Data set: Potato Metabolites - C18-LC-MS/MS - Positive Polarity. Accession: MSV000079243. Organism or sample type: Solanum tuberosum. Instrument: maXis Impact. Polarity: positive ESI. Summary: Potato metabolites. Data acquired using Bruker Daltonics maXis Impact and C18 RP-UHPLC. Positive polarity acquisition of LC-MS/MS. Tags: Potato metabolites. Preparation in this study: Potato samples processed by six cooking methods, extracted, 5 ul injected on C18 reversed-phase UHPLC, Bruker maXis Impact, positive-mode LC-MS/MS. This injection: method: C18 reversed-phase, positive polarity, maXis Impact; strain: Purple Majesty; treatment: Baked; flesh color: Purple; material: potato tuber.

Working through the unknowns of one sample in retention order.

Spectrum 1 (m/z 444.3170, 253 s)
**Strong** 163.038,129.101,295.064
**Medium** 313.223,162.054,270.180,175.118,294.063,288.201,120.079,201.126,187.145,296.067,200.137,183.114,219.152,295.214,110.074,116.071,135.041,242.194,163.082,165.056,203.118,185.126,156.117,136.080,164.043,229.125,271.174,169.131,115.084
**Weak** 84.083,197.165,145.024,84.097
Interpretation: Likely formula C21H41N5O5 ([M+H]+, ion C21H42N5O5+). Likely class: Polypeptides. A better scan would help confirm this.
Annotated peaks: 116.071: C5H10NO2+; 135.041: C3H7N2O4+; 145.024: C4H5N2O4+; 162.054: C9H8NO2+; 163.038: C9H7O3+; 163.082: C4H11N4O3+; 165.056: C9H9O3+; 175.118: C6H15N4O2+; 183.114: C9H15N2O2+; 187.145: C9H19N2O2+; 197.165: C11H21N2O+; 203.118: C12H15N2O+; 270.180: C13H24N3O3+; 271.174: C12H23N4O3+; 288.201: C12H26N5O3+; 295.214: C15H27N4O2+; 313.223: C15H29N4O3+

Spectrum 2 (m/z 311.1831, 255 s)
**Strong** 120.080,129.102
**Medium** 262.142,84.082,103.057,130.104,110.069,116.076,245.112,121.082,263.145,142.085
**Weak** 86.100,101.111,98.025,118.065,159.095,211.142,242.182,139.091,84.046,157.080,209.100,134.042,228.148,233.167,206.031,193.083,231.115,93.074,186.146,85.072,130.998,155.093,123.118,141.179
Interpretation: By mass alone: 118.065 C8H8N+.

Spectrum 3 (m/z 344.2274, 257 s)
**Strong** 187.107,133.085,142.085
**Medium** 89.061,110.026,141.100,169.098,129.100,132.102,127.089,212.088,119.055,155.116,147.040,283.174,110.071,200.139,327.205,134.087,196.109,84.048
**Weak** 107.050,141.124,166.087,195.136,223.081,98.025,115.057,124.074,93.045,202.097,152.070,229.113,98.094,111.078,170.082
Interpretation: Best ion formula, uncertain: C14H34NO8+. The call may need more than this one scan.

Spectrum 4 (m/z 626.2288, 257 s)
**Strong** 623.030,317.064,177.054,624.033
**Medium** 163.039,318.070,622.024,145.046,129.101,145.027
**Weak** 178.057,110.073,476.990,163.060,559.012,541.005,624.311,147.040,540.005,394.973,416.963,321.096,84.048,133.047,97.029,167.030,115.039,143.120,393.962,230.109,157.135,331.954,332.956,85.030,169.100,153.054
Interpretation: Composition C25H40NO17+; not identified further. A better scan would help confirm this.

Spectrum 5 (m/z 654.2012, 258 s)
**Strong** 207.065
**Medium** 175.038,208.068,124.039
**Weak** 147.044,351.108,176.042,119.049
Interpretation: Best ion formula, uncertain: C29H36NO16+.
Annotated peaks: 119.049: C8H7O+; 124.039: C6H6NO2+; 147.044: C9H7O2+; 175.038: C10H7O3+; 207.065: C11H11O4+; 351.108: C17H19O8+

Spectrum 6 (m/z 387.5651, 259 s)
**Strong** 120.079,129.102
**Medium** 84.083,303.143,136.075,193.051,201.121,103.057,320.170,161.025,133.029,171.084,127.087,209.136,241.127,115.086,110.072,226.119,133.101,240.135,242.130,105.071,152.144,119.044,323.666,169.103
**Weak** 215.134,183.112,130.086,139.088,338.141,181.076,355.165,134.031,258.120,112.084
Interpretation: By mass alone: 152.144 C10H18N+, 133.101 C10H13+, 127.087 C6H11N2O+, 115.086 C5H11N2O+.

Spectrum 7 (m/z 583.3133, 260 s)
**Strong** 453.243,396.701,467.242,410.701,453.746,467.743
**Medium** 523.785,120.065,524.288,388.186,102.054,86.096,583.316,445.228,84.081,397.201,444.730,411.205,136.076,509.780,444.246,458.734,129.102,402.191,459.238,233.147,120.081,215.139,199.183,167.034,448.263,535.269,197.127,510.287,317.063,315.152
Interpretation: By mass alone: 120.065 C4H10NO3+, 102.054 C4H8NO2+, 86.096 C5H12N+, 84.081 C5H10N+. Commonly read as 86.096 (leucine or isoleucine immonium), 84.081 (lysine or pipecolate immonium), though other structures fit.

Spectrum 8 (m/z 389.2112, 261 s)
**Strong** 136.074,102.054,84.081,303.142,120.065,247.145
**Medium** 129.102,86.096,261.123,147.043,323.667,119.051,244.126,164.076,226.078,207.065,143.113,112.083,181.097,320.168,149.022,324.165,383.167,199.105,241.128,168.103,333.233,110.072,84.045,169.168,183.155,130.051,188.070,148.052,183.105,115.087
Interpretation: By mass alone: 120.065 C4H10NO3+, 115.087 C5H11N2O+, 102.054 C4H8NO2+, 86.096 C5H12N+, 84.081 C5H10N+, 84.045 C4H6NO+. Commonly read as 86.096 (leucine or isoleucine immonium), 84.081 (lysine or pipecolate immonium), 84.045 (glutamate or glutamine fragment), though other structures fit.

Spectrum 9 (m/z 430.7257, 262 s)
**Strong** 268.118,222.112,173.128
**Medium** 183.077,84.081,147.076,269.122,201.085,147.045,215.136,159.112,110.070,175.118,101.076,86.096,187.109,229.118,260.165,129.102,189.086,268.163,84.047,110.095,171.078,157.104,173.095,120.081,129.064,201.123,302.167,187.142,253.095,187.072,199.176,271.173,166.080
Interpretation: By mass alone: 86.096 C5H12N+, 84.081 C5H10N+. Commonly read as 86.096 (leucine or isoleucine immonium), 84.081 (lysine or pipecolate immonium), though other structures fit.

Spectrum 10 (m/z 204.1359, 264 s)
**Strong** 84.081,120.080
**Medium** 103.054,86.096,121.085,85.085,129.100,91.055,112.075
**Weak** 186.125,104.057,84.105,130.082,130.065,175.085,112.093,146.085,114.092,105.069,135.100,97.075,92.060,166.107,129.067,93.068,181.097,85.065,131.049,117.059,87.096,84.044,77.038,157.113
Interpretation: Likely formula C8H17N3O3 ([M+H]+, ion C8H18N3O3+).

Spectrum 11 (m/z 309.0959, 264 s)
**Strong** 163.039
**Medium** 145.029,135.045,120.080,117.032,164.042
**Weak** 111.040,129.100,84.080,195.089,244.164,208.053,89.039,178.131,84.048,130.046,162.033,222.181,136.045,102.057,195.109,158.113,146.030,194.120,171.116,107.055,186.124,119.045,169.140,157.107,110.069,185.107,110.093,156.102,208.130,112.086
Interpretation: Mass differences fit C6H10O4 to 163.039. By mass alone: 89.039 C7H5+, 84.080 C5H10N+.

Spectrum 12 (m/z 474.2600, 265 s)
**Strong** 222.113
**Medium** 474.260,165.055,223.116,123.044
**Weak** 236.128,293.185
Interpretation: Likely Di-dihydrocaffeoyl spermidine, O=C(CCc1ccc(O)c(O)c1)NCCCCNCCCNC(=O)CCc1ccc(O)c(O)c1 (C25H35N3O6, [M+H]+). Likely class: Phenols.
Annotated peaks: 123.044: C7H7O2+ (*Cc1ccc(O)c(O)c1); 165.055: C9H9O3+ (*C(=O)CCc1ccc(O)c(O)c1); 222.113: C12H16NO3+ (*CCCNC(=O)CCc1ccc(O)c(O)c1); 236.128: C13H18NO3+ (*CCCCNC(=O)CCc1ccc(O)c(O)c1); 293.185: C16H25N2O3+; 474.260: C25H36N3O6+ (precursor)
Ranked candidates for C25H35N3O6 [M+H]+: Di-dihydrocaffeoyl spermidine, O=C(CCc1ccc(O)c(O)c1)NCCCCNCCCNC(=O)CCc1ccc(O)c(O)c1 0.81; NCCCCN(CCCNC(=O)CCc1ccc(O)c(O)c1)C(=O)CCc1ccc(O)c(O)c1 0.06; NCCCNCCCCN(C(=O)CCc1ccc(O)c(O)c1)C(=O)CCc1ccc(O)c(O)c1 0.03; NCCCN(CCCCNC(=O)CCc1ccc(O)c(O)c1)C(=O)CCc1ccc(O)c(O)c1 0.03; something else 0.07

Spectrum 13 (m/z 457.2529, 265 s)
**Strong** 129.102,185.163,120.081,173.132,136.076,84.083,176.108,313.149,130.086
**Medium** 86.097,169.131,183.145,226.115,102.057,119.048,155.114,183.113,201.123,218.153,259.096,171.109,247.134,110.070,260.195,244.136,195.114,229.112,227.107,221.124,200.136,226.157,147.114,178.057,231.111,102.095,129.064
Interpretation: By mass alone: 86.097 C5H12N+. Commonly read as 86.097 (leucine or isoleucine immonium), though other structures fit.

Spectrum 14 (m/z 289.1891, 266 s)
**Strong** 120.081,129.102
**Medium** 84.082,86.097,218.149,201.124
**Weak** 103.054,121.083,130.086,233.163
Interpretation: Tentative formulas, best first: C17H25N2O2+ (67% of fragment height). By mass alone: 103.054 C8H7+, 86.097 C5H12N+, 84.082 C5H10N+. Commonly read as 84.082 (lysine or pipecolate immonium), though other structures fit.

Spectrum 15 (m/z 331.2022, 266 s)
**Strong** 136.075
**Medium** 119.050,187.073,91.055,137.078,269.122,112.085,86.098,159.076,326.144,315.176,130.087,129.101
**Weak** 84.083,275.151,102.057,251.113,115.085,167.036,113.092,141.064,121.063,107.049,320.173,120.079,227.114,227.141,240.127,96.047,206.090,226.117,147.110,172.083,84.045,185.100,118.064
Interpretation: Tentative formulas, best first: C19H27N2O3+ (45% of fragment height). By mass alone: 91.055 C7H7+. Commonly read as 91.055 (benzyl or tropylium), though other structures fit.

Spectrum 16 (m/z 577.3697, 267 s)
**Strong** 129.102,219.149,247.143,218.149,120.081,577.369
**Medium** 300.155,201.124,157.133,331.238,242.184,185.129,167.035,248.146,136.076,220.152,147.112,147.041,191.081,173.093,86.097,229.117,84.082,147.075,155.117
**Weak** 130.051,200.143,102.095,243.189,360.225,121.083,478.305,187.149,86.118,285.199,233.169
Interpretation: Tentatively CC(C)CC(NC(=O)C(N)CCCCN)C(=O)NC(C(=O)NC(Cc1ccccc1)C(=O)NC(C)C(=O)O)C(C)C or a related isomer (C29H48N6O6, [M+H]+).
Annotated peaks: 86.097: C5H12N+; 130.051: C5H8NO3+; 136.076: C8H10NO+; 147.112: C6H15N2O2+; 155.117: C8H15N2O+; 157.133: C8H17N2O+; 173.093: C7H13N2O3+; 185.129: C9H17N2O2+; 187.149: C14H19+; 191.081: C10H11N2O2+; 200.143: C14H18N+; 201.124: C9H17N2O3+; 218.149: C9H20N3O3+; 219.149: C13H19N2O+; 229.117: C10H17N2O4+; 247.143: C14H19N2O2+; 300.155: C13H22N3O5+; 331.238: C20H31N2O2+; 360.225: C15H30N5O5+; 577.369: C29H49N6O6+ (precursor)
